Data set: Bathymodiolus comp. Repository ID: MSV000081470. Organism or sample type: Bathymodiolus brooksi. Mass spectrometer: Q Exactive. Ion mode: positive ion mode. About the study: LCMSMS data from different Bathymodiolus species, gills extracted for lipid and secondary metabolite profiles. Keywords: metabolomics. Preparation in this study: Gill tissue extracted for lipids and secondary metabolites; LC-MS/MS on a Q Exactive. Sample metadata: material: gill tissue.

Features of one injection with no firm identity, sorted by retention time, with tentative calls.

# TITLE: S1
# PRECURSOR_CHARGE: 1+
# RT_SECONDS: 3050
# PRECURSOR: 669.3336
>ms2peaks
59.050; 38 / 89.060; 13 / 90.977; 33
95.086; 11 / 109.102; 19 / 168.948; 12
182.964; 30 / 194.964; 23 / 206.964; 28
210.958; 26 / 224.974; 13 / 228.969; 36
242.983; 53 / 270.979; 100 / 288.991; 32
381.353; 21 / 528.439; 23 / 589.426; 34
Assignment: Fragments with one fitting formula: 109.102 C8H13+, 95.086 C7H11+, 89.060 C4H9O2+. No confident formula. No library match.

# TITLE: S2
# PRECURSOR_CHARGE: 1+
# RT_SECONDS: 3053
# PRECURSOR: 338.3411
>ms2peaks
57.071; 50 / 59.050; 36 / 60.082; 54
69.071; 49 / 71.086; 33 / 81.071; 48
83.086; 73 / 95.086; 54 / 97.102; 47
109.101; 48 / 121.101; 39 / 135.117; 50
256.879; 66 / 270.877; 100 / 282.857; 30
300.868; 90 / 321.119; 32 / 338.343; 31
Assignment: The ion is C22H44NO+. Estimated probability 0.99.
Peak assignments: 57.071 C4H9+ | 59.050 C3H7O+ | 60.082 C3H10N+ | 69.071 C5H9+ | 71.086 C5H11+ | 81.071 C6H9+ | 83.086 C6H11+ | 95.086 C7H11+ | 97.102 C7H13+ | 109.101 C8H13+ | 121.101 C9H13+ | 135.117 C10H15+ | 338.343 precursor

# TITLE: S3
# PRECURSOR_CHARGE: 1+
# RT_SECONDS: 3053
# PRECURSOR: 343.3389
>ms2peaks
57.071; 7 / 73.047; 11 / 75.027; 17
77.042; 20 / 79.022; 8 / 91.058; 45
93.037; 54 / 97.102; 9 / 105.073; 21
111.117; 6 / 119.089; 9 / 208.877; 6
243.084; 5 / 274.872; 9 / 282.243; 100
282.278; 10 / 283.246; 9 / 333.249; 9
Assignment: Fragments with one fitting formula: 111.117 C8H15+, 97.102 C7H13+. No confident formula. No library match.

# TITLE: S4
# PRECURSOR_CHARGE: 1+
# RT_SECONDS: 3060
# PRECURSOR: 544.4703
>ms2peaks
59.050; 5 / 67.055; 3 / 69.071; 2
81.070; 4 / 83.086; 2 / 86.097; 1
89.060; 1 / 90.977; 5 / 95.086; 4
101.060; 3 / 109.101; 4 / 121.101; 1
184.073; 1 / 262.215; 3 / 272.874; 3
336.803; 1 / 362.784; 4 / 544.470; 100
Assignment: A weak lead: Cer 33:2;O2, C33H63NO3, [M+Na]+. Estimated probability 0.55.
Peak assignments: 59.050 C3H7O+ | 67.055 C5H7+ | 69.071 C5H9+ | 81.070 C6H9+ | 83.086 C6H11+ | 86.097 C5H12N+ | 95.086 C7H11+ | 101.060 C5H9O2+ | 109.101 C8H13+ | 121.101 C9H13+ | 262.215 C15H29NNaO+ | 544.470 precursor

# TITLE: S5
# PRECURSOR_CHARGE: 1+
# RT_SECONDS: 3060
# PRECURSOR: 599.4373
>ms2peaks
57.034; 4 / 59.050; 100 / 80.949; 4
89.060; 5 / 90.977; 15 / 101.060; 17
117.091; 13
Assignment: Tentatively CC(O)COC(C)COC(C)COC(C)COC(C)COCC(C)OCC(C)OCC(C)OCC(C)OCC(C)O or a related isomer (C30H62O11, [M+H]+). Estimated probability 0.52.
Peak assignments: 57.034 C3H5O+ | 59.050 C3H7O+ | 89.060 C4H9O2+ | 101.060 C5H9O2+ | 117.091 C6H13O2+
Chance of each structure for C30H62O11 [M+H]+: PPG (10), CC(O)COC(C)COC(C)COC(C)COC(C)COC(C)COC(C)COC(C)COC(C)COC(C)CO, p=0.30 | CC(O)COC(C)COC(C)COC(C)COC(C)COCC(C)OCC(C)OCC(C)OCC(C)OCC(C)O, p=0.13 | none of these, p=0.57

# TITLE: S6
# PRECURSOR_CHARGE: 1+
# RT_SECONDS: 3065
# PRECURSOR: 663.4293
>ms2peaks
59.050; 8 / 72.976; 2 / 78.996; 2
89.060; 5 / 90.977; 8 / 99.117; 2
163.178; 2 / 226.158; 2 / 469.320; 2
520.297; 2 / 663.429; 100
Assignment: Fragments with one fitting formula: 99.117 C7H15+, 89.060 C4H9O2+. No confident formula. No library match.

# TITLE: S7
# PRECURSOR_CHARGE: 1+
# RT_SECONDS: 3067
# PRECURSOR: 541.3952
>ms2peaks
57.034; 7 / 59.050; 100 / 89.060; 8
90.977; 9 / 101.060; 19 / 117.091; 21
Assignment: Tentatively PPG (9), CC(O)COC(C)COC(C)COC(C)COC(C)COC(C)COC(C)COC(C)COC(C)CO (C27H56O10, [M+H]+). Class: Organooxygen compounds. Estimated probability 0.63.
Peak assignments: 57.034 C3H5O+ | 59.050 C3H7O+ | 89.060 C4H9O2+ | 101.060 C5H9O2+ | 117.091 C6H13O2+
Chance of each structure for C27H56O10 [M+H]+: PPG (9), CC(O)COC(C)COC(C)COC(C)COC(C)COC(C)COC(C)COC(C)COC(C)CO, p=0.63 | none of these, p=0.37

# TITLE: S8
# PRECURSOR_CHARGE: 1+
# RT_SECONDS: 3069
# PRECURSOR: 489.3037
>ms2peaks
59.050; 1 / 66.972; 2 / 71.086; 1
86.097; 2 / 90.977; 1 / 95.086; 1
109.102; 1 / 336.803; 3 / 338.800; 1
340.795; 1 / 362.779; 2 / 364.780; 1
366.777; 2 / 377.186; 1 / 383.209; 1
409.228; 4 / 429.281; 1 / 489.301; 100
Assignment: Fragments with one fitting formula: 109.102 C8H13+, 95.086 C7H11+, 86.097 C5H12N+, 71.086 C5H11+, 59.050 C3H7O+. No confident formula. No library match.

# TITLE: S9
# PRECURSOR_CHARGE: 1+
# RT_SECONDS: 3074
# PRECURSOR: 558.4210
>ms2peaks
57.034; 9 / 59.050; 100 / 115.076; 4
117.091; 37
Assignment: Tentatively PPG (9), CC(O)COC(C)COC(C)COC(C)COC(C)COC(C)COC(C)COC(C)COC(C)CO (C27H56O10, [M+NH4]+). Class: Organooxygen compounds. Estimated probability 0.58.
Peak assignments: 57.034 C3H5O+ | 59.050 C3H7O+ | 115.076 C6H11O2+ | 117.091 C6H13O2+
Chance of each structure for C27H56O10 [M+NH4]+: PPG (9), CC(O)COC(C)COC(C)COC(C)COC(C)COC(C)COC(C)COC(C)COC(C)CO, p=0.58 | none of these, p=0.42

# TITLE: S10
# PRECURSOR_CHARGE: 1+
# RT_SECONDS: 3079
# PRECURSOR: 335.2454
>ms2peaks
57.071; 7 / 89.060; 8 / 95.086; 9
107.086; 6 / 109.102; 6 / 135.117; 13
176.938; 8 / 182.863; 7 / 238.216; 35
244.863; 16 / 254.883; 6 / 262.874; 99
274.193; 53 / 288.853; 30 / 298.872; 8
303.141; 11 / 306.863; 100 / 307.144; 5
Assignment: Fragments with one fitting formula: 135.117 C10H15+, 109.102 C8H13+, 107.086 C8H11+, 95.086 C7H11+, 89.060 C4H9O2+. No confident formula. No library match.

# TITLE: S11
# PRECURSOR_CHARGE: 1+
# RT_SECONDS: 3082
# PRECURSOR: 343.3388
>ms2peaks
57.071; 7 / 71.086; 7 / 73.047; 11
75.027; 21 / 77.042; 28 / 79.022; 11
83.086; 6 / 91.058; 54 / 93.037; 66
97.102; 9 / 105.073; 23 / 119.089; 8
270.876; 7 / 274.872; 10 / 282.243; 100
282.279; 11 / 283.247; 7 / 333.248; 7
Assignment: Fragments with one fitting formula: 97.102 C7H13+, 83.086 C6H11+, 71.086 C5H11+. No confident formula. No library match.

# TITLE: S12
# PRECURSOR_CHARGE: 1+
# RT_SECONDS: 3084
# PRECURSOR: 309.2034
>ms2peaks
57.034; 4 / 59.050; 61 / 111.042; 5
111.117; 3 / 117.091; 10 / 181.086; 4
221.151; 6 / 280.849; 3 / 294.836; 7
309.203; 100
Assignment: Tentatively 2,2,4-Trimethyl-1,3-pentadienol diisobutyrate, CC(C)C(=O)OCC(C)(C)C(OC(=O)C(C)C)C(C)C or a related isomer (C16H30O4, [M+Na]+). Estimated probability 0.61.
Peak assignments: 57.034 C3H5O+ | 59.050 C3H7O+ | 111.042 C4H8NaO2+ | 111.117 C8H15+ | 117.091 C6H13O2+ | 309.203 precursor
Chance of each structure for C16H30O4 [M+Na]+: 2,2,4-Trimethyl-1,3-pentadienol diisobutyrate, CC(C)C(=O)OCC(C)(C)C(OC(=O)C(C)C)C(C)C, p=0.30 | none of these, p=0.70

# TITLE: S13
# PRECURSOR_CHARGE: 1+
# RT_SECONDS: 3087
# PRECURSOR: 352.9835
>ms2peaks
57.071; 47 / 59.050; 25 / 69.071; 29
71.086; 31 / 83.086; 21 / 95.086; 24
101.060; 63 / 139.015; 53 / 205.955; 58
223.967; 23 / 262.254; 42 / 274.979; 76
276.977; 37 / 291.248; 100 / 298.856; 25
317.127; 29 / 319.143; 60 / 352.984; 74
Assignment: Fragments with one fitting formula: 101.060 C5H9O2+, 95.086 C7H11+, 83.086 C6H11+. No confident formula. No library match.

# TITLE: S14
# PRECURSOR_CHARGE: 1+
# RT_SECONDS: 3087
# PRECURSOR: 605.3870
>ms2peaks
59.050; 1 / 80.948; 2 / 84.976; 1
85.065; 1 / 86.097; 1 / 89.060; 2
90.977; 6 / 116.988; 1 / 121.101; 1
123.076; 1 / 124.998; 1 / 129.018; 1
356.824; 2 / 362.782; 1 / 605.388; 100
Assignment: Fragments with one fitting formula: 89.060 C4H9O2+, 86.097 C5H12N+, 85.065 C5H9O+, 59.050 C3H7O+. No confident formula. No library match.

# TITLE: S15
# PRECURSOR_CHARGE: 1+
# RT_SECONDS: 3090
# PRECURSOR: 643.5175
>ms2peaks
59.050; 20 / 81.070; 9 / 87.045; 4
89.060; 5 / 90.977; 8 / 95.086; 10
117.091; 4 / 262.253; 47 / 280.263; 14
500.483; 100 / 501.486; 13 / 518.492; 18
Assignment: Tentatively CCCCCCCCCC=CCCC=CC(O)C(COP(=O)(O)CCN)NC(=O)CCCCCCCCCCCCCCC or a related isomer (C36H71N2O5P, [M+H]+). Estimated probability 0.52.
Peak assignments: 59.050 C3H7O+ | 81.070 C6H9+ | 87.045 C4H7O2+ | 95.086 C7H11+ | 117.091 C6H13O2+ | 262.253 C18H32N+ | 500.483 C34H62NO+
Chance of each structure for C36H71N2O5P [M+H]+: CCCCCCCCCC=CCCC=CC(O)C(COP(=O)(O)CCN)NC(=O)CCCCCCCCCCCCCCC, p=0.37 | none of these, p=0.63

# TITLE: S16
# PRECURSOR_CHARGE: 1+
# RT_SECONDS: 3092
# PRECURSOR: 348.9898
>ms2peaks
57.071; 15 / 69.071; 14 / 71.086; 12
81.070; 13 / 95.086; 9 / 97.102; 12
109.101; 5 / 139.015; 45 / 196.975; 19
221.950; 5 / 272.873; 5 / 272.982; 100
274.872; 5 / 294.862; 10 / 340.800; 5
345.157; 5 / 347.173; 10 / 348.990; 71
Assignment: The ion is C9H18Cl3NaO4P+.

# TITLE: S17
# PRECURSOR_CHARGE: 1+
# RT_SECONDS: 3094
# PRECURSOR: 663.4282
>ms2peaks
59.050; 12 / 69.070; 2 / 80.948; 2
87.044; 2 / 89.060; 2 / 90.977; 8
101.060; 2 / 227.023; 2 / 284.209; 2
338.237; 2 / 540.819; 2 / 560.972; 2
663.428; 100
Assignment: Fragments with one fitting formula: 101.060 C5H9O2+, 89.060 C4H9O2+, 87.044 C4H7O2+, 69.070 C5H9+, 59.050 C3H7O+. No confident formula. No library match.

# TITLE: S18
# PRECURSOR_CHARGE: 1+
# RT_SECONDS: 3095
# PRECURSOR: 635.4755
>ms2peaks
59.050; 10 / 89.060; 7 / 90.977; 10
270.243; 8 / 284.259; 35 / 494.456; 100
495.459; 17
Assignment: Tentative composition C33H68N2O7P+.

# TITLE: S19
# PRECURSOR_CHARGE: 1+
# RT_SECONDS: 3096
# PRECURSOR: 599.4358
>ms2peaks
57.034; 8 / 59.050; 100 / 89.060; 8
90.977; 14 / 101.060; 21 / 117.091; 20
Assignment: Tentatively CC(O)COC(C)COC(C)COC(C)COC(C)COCC(C)OCC(C)OCC(C)OCC(C)OCC(C)O or a related isomer (C30H62O11, [M+H]+). Class: Organooxygen compounds. Estimated probability 0.52.
Peak assignments: 57.034 C3H5O+ | 59.050 C3H7O+ | 89.060 C4H9O2+ | 101.060 C5H9O2+ | 117.091 C6H13O2+
Chance of each structure for C30H62O11 [M+H]+: PPG (10), CC(O)COC(C)COC(C)COC(C)COC(C)COC(C)COC(C)COC(C)COC(C)COC(C)CO, p=0.30 | CC(O)COC(C)COC(C)COC(C)COC(C)COCC(C)OCC(C)OCC(C)OCC(C)OCC(C)O, p=0.13 | none of these, p=0.57

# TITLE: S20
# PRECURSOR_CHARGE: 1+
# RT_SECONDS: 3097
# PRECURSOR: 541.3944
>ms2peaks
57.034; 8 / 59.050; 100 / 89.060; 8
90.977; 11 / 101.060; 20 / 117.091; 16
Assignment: Tentatively PPG (9), CC(O)COC(C)COC(C)COC(C)COC(C)COC(C)COC(C)COC(C)COC(C)CO (C27H56O10, [M+H]+). Class: Organooxygen compounds. Estimated probability 0.63.
Peak assignments: 57.034 C3H5O+ | 59.050 C3H7O+ | 89.060 C4H9O2+ | 101.060 C5H9O2+ | 117.091 C6H13O2+
Chance of each structure for C27H56O10 [M+H]+: PPG (9), CC(O)COC(C)COC(C)COC(C)COC(C)COC(C)COC(C)COC(C)COC(C)CO, p=0.63 | none of these, p=0.37

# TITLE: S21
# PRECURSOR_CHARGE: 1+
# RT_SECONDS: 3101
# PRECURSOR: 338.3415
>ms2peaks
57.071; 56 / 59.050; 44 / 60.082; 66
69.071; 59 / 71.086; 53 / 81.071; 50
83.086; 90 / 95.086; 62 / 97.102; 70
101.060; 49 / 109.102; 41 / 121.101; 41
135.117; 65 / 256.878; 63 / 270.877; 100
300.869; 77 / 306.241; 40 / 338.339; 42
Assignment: The ion is C22H44NO+. Estimated probability 0.99.
Peak assignments: 57.071 C4H9+ | 59.050 C3H7O+ | 60.082 C3H10N+ | 69.071 C5H9+ | 71.086 C5H11+ | 81.071 C6H9+ | 83.086 C6H11+ | 95.086 C7H11+ | 97.102 C7H13+ | 109.102 C8H13+ | 121.101 C9H13+ | 135.117 C10H15+ | 338.339 precursor

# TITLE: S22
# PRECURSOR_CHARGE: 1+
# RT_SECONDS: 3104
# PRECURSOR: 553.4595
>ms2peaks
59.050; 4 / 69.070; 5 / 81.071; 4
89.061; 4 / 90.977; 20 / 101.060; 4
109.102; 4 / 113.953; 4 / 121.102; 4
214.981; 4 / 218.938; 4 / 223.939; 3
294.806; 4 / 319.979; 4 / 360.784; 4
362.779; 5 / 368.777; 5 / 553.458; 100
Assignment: Fragments with one fitting formula: 121.102 C9H13+, 109.102 C8H13+, 101.060 C5H9O2+, 69.070 C5H9+, 59.050 C3H7O+. No confident formula. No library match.

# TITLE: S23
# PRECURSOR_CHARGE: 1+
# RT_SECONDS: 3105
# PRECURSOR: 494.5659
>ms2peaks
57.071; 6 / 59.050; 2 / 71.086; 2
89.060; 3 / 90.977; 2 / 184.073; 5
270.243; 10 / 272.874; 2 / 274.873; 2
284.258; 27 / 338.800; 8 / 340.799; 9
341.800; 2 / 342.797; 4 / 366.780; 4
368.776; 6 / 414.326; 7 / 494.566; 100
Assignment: Fragments with one fitting formula: 89.060 C4H9O2+, 71.086 C5H11+. No confident formula. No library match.

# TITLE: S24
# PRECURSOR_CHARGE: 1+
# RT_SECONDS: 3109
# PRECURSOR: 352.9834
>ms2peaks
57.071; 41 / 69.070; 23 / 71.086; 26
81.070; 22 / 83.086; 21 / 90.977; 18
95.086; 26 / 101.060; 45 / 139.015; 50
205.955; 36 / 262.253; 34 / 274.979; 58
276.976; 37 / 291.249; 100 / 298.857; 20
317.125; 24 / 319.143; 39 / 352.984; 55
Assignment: Fragments with one fitting formula: 101.060 C5H9O2+, 95.086 C7H11+, 83.086 C6H11+, 81.070 C6H9+, 71.086 C5H11+, 69.070 C5H9+. No confident formula. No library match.

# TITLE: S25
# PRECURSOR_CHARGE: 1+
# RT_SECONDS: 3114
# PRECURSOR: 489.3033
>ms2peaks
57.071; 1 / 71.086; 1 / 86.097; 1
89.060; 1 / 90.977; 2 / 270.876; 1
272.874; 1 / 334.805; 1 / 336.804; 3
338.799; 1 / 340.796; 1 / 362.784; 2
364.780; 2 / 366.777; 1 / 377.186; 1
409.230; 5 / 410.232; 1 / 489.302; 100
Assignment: Fragments with one fitting formula: 89.060 C4H9O2+, 86.097 C5H12N+, 71.086 C5H11+, 57.071 C4H9+. No confident formula. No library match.
